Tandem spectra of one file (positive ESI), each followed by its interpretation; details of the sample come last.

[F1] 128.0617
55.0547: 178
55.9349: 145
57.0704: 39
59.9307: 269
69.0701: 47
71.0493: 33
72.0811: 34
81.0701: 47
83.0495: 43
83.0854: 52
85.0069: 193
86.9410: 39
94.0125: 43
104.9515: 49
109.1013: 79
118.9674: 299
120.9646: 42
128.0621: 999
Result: Likely inorganic or metal-containing ion. This scan alone may not settle the call. Confidence 0.78. Retention 7.6 min.

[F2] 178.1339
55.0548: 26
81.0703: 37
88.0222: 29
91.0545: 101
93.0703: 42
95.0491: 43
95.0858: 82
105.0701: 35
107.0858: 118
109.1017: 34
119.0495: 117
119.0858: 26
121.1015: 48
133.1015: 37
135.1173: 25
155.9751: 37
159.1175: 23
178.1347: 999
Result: C10H16N3+; most likely C10H15N3 as [M+H]+. No structure assigned. This scan alone may not settle the call. Confidence 0.71. Retention 7.9 min.
Assigned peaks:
- 178.1347 = C10H16N3+ precursor
- 119.0858 = C9H11+ (loss of CH5N3)
- 109.1017 = C8H13+ (loss of C2H3N3)
- 107.0858 = C8H11+ (loss of C2H5N3)
- 105.0701 = C8H9+ (loss of C2H7N3)
- 95.0858 = C7H11+ (loss of C3H5N3)
- 93.0703 = C7H9+ (loss of C3H7N3)
- 91.0545 = C7H7+ (loss of C3H9N3)
- 81.0703 = C6H9+ (loss of C4H7N3)
- 55.0548 = C4H7+
Chance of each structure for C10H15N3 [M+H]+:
- Bethanidine, CN=C(NC)NCc1ccccc1 (0.18)
- 2-azidoadamantane, [N-]=[N+]=NC1C2CC3CC(C2)CC1C3 (0.04)
- none of these (0.78)

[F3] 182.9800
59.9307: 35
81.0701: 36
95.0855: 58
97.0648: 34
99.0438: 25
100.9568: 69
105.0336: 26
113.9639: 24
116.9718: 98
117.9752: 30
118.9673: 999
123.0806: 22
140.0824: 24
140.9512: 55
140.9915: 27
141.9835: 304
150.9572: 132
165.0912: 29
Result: Likely inorganic or metal-containing ion. Confidence 0.80. Retention 7.9 min.

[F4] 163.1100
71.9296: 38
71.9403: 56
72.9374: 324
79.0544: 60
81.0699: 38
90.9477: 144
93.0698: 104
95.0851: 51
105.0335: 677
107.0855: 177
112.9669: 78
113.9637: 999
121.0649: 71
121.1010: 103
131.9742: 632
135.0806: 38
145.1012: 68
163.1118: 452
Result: Tentative composition C11H15O+. Retention 7.6 min.

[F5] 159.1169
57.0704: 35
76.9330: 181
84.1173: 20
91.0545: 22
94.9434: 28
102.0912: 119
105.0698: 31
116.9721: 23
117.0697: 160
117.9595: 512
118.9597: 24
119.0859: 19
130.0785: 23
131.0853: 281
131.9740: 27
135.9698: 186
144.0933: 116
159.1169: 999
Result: Composition C12H15+; not identified further. This scan alone may not settle the call. Retention 7.5 min.

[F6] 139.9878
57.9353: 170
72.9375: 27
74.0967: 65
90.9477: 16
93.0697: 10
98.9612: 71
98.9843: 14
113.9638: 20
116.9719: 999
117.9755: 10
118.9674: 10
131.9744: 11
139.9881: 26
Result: Likely nickel adduct ion: NiC4H6N2+. Confidence 0.60. Retention 7.9 min.

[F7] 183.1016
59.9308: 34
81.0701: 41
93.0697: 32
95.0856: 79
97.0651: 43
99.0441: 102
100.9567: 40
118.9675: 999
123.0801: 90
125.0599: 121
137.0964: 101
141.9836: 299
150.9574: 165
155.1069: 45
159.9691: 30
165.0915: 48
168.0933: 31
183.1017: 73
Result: Composition C10H15O3+; not identified further. Some main peaks are unassigned, so the spectrum may be mixed. Retention 7.7 min.

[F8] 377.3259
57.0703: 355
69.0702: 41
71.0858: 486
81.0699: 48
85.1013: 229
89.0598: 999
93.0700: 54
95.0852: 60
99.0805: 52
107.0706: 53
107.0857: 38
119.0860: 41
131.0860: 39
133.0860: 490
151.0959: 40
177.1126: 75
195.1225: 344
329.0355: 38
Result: Tentatively 2-[2-[2-(2-tridecoxyethoxy)ethoxy]ethoxy]ethanol, CCCCCCCCCCCCCOCCOCCOCCOCCO or a related isomer (C21H44O5, [M+H]+). Class: Organooxygen compounds. Confidence 0.57. Retention 7.5 min.
Assigned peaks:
- 195.1225 = C8H19O5+
- 151.0959 = C6H15O4+
- 119.0860 = C9H11+
- 107.0706 = C4H11O3+
- 99.0805 = C6H11O+
- 95.0852 = C7H11+
- 93.0700 = C7H9+
- 85.1013 = C6H13+
- 81.0699 = C6H9+
- 71.0858 = C5H11+
- 69.0702 = C5H9+
- 57.0703 = C4H9+
Chance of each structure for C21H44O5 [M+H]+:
- 2-[2-[2-(2-tridecoxyethoxy)ethoxy]ethoxy]ethanol, CCCCCCCCCCCCCOCCOCCOCCOCCO (0.57)
- none of these (0.43)

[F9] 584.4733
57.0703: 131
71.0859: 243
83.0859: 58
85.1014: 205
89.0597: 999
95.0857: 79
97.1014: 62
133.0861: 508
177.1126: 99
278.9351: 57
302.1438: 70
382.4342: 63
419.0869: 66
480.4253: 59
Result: Tentatively CCCCCCCCCCCCCCOCCOCCOCCOCCOCCOCCOCCOCCO or a related isomer (C30H62O9, [M+NH4]+). Class: Organooxygen compounds. Confidence 0.59. Retention 7.8 min.
Assigned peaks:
- 302.1438 = C10H24NO9+
- 177.1126 = C8H17O4+
- 97.1014 = C7H13+
- 95.0857 = C7H11+
- 89.0597 = C4H9O2+
- 85.1014 = C6H13+
- 83.0859 = C6H11+
- 71.0859 = C5H11+
- 57.0703 = C4H9+
Chance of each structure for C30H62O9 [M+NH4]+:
- CCCCCCCCCCCCCCOCCOCCOCCOCCOCCOCCOCCOCCO (0.59)
- none of these (0.41)

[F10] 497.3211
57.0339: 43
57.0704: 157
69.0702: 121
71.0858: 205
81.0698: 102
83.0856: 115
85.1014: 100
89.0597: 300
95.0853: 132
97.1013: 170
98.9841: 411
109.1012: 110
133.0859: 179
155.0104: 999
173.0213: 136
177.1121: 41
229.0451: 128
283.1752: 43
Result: A weak lead: LPG O-18:1, C24H49O8P, [M+H]+. This scan alone may not settle the call. Confidence 0.67. Retention 7.5 min.
Assigned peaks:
- 177.1121 = C8H17O4+
- 173.0213 = C3H10O6P+
- 155.0104 = C3H8O5P+
- 109.1012 = C8H13+
- 98.9841 = H4O4P+
- 97.1013 = C7H13+
- 95.0853 = C7H11+
- 89.0597 = C4H9O2+
- 85.1014 = C6H13+
- 83.0856 = C6H11+
- 81.0698 = C6H9+
- 71.0858 = C5H11+
- 69.0702 = C5H9+
- 57.0704 = C4H9+
- 57.0339 = C3H5O+

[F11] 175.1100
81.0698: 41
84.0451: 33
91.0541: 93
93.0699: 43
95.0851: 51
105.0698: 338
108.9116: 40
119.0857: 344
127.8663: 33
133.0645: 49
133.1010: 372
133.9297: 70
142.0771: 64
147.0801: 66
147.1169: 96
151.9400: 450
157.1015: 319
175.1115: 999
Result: C12H15O+; most likely C12H14O as [M+H]+. No structure assigned. Confidence 0.88. Retention 7.6 min.
Assigned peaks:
- 175.1115 = C12H15O+ precursor
- 157.1015 = C12H13+ (loss of H2O)
- 147.1169 = C11H15+ (loss of CO)
- 147.0801 = C10H11O+ (loss of C2H4)
- 142.0771 = C11H10+•
- 133.0645 = C9H9O+ (loss of C3H6)
- 119.0857 = C9H11+ (loss of C3H4O)
- 105.0698 = C8H9+ (loss of C4H6O)
- 95.0851 = C7H11+ (loss of C5H4O)
- 93.0699 = C7H9+ (loss of C5H6O)
- 91.0541 = C7H7+ (loss of C5H8O)
- 81.0698 = C6H9+ (loss of C6H6O)

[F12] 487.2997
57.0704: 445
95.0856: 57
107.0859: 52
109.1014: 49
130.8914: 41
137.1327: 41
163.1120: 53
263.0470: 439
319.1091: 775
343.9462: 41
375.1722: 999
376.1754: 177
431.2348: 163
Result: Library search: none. No confident formula. Fragments with one fitting formula: 163.1120 C11H15O+, 107.0859 C8H11+, 95.0856 C7H11+, 57.0704 C4H9+. Retention 7.7 min.

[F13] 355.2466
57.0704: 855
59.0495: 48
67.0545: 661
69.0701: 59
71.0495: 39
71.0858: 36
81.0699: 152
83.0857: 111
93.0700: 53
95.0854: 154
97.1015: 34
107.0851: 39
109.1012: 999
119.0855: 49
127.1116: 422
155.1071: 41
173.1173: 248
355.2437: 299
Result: Tentative composition C20H35O5+. Confidence 0.51. Retention 7.5 min.
Assigned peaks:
- 355.2437 = C20H35O5+ precursor
- 173.1173 = C9H17O3+
- 155.1071 = C9H15O2+
- 127.1116 = C8H15O+
- 119.0855 = C9H11+
- 109.1012 = C8H13+
- 95.0854 = C7H11+
- 93.0700 = C7H9+
- 83.0857 = C6H11+
- 81.0699 = C6H9+
- 69.0701 = C5H9+
- 67.0545 = C5H7+
- 59.0495 = C3H7O+
- 57.0704 = C4H9+

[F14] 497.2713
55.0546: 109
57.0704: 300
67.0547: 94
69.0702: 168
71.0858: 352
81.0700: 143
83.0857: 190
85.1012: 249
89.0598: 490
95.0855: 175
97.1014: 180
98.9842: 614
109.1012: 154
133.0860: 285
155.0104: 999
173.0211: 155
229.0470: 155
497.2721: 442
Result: C24H42NaO9+; most likely C24H42O9 as [M+Na]+. No structure assigned. This scan alone may not settle the call. Confidence 0.86. Retention 7.5 min.
Assigned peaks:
- 497.2721 = C24H42NaO9+ precursor
- 109.1012 = C8H13+
- 97.1014 = C7H13+
- 95.0855 = C7H11+
- 89.0598 = C4H9O2+
- 85.1012 = C6H13+
- 83.0857 = C6H11+
- 81.0700 = C6H9+
- 71.0858 = C5H11+
- 69.0702 = C5H9+
- 67.0547 = C5H7+
- 57.0704 = C4H9+
- 55.0546 = C4H7+

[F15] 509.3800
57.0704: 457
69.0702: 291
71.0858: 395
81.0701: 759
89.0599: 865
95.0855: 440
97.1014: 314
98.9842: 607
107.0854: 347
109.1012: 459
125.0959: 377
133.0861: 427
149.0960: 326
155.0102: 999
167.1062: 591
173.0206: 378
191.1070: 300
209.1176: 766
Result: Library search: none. Ranked ion formulas (unconfirmed): C28H54NaO6+ (score 0.13, explains 100%). Fragments with one fitting formula: 149.0960 C10H13O+, 109.1012 C8H13+, 107.0854 C8H11+, 97.1014 C7H13+, 95.0855 C7H11+, 89.0599 C4H9O2+, 81.0701 C6H9+, 71.0858 C5H11+, 69.0702 C5H9+, 57.0704 C4H9+. Retention 7.5 min.

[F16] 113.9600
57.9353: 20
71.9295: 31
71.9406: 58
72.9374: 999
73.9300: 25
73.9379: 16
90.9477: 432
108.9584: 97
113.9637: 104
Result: Likely inorganic or metal-containing ion. Confidence 0.80. Retention 7.9 min.

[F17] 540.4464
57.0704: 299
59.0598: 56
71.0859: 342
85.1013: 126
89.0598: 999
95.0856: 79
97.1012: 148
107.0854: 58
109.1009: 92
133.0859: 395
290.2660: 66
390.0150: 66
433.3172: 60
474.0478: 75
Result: Tentatively CCCCCCCCCCCCCCOCCOCCOCCOCCOCCOCCOCCO or a related isomer (C28H58O8, [M+NH4]+). Class: Organooxygen compounds. Confidence 0.58. Retention 7.8 min.
Assigned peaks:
- 109.1009 = C8H13+
- 107.0854 = C8H11+
- 97.1012 = C7H13+
- 95.0856 = C7H11+
- 85.1013 = C6H13+
- 71.0859 = C5H11+
- 57.0704 = C4H9+
Chance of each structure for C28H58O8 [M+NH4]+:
- CCCCCCCCCCCCCCOCCOCCOCCOCCOCCOCCOCCO (0.58)
- none of these (0.42)

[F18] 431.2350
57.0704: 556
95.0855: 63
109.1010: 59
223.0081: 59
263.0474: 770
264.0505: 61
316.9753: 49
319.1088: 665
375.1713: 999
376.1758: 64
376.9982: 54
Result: C25H36O4P+; most likely C25H35O4P as [M+H]+. No structure assigned. Confidence 0.72. Retention 7.7 min.
Assigned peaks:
- 375.1713 = C21H28O4P+ (loss of C4H8)
- 319.1088 = C17H20O4P+
- 263.0474 = C13H12O4P+
- 109.1010 = C8H13+
- 95.0855 = C7H11+
- 57.0704 = C4H9+

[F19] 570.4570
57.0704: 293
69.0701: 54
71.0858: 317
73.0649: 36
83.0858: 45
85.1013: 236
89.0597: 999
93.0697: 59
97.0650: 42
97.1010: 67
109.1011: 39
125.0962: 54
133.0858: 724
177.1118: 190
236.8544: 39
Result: Tentatively CCCCCCCCCCCCCOCCOCCOCCOCCOCCOCCOCCOCCO or a related isomer (C29H60O9, [M+NH4]+). Class: Organooxygen compounds. Confidence 0.54. Retention 7.5 min.
Assigned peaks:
- 177.1118 = C8H17O4+
- 97.1010 = C7H13+
- 97.0650 = C6H9O+
- 93.0697 = C7H9+
- 89.0597 = C4H9O2+
- 85.1013 = C6H13+
- 83.0858 = C6H11+
- 71.0858 = C5H11+
- 69.0701 = C5H9+
- 57.0704 = C4H9+
Chance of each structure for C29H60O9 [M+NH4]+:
- CCCCCCCCCCCCCOCCOCCOCCOCCOCCOCCOCCOCCO (0.54)
- CC(C)CCCCCCCCCCOCCOCCOCCOCCOCCOCCOCCOCCO (0.05)
- CCCCCCCCCCCC(C)OCCOCCOCCOCCOCCOCCOCCOCCO (0.04)
- none of these (0.37)

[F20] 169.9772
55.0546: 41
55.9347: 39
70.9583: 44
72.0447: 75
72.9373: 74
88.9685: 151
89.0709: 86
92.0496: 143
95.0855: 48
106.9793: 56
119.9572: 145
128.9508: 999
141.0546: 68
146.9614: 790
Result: Likely inorganic or metal-containing ion. Confidence 0.80. Retention 8.0 min.

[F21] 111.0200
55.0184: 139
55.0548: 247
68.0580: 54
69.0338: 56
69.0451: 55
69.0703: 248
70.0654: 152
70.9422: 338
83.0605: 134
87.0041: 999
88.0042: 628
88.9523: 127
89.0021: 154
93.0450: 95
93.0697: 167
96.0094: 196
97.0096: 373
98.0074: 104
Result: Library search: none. No confident formula. Fragments with one fitting formula: 55.0184 C3H3O+. Retention 7.7 min.

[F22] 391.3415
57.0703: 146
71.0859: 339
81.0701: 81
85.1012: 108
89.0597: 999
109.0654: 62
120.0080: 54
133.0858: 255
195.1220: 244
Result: Tentatively 2-[2-[2-(2-tetradecoxyethoxy)ethoxy]ethoxy]ethanol, CCCCCCCCCCCCCCOCCOCCOCCOCCO or a related isomer (C22H46O5, [M+H]+). Class: Organooxygen compounds. Confidence 0.64. Retention 7.9 min.
Assigned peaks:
- 195.1220 = C8H19O5+
- 109.0654 = C7H9O+
- 85.1012 = C6H13+
- 81.0701 = C6H9+
- 71.0859 = C5H11+
- 57.0703 = C4H9+
Chance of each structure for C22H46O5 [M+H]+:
- 2-[2-[2-(2-tetradecoxyethoxy)ethoxy]ethoxy]ethanol, CCCCCCCCCCCCCCOCCOCCOCCOCCO (0.64)
- none of these (0.36)

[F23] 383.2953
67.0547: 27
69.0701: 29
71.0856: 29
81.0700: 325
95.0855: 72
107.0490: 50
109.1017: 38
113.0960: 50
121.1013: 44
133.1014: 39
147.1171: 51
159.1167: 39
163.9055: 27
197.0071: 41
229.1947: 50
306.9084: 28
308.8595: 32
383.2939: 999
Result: Tentative composition C26H39O2+. This scan alone may not settle the call. Confidence 0.72. Retention 7.8 min.
Assigned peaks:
- 383.2939 = C26H39O2+ precursor
- 229.1947 = C17H25+
- 159.1167 = C12H15+
- 147.1171 = C11H15+
- 113.0960 = C7H13O+
- 109.1017 = C8H13+
- 107.0490 = C7H7O+
- 95.0855 = C7H11+
- 81.0700 = C6H9+
- 71.0856 = C5H11+
- 69.0701 = C5H9+
- 67.0547 = C5H7+
Chance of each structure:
- Maxacalcitol, C=C1C(=CC=C2CCCC3(C)C2CCC3C(C)OCCC(C)(C)O)CC(O)CC1O as [M+H-2H2O]+ (0.18)
- Inecalcitol, CC(CC#CC(C)(C)O)C1CCC2C(=CC=C3CC(O)CC(O)C3)CCCC21C as [M+H-H2O]+ (0.04)
- none of these (0.78)

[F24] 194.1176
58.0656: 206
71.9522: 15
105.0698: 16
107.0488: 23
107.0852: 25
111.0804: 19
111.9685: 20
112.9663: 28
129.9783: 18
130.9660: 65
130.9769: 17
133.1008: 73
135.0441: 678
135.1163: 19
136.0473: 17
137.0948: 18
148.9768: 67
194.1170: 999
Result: C11H16NO2+; most likely C11H16NO2 as [M]+. No structure assigned. Confidence 0.85. Retention 8.0 min.
Assigned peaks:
- 194.1170 = C11H16NO2+ precursor
- 135.0441 = C8H7O2+ (loss of C3H9N)
- 58.0656 = C3H8N+
Chance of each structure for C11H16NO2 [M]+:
- (4-carboxyphenyl)methyl-trimethylazanium, C[N+](C)(C)Cc1ccc(C(=O)O)cc1 (0.52)
- (3-carboxyphenyl)methyl-trimethylazanium, C[N+](C)(C)Cc1cccc(C(=O)O)c1 (0.06)
- none of these (0.42)

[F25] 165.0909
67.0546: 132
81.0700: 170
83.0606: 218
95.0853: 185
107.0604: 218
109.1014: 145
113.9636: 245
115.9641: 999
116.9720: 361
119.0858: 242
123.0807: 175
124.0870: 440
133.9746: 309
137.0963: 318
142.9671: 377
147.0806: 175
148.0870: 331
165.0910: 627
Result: Composition C10H13O2+; not identified further. Retention 7.6 min.

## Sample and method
Sample origin: Homo sapiens
Mass spectrometer: Q Exactive
Preparation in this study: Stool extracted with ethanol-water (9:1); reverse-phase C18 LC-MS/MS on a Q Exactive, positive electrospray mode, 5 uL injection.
Material: stool
Method: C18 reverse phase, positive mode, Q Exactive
Treatment: sleep restriction/sleep loss
Time: visit 2
Extract: ethanol-water (9:1)
Dataset: ONR Primary - Stool
Accession: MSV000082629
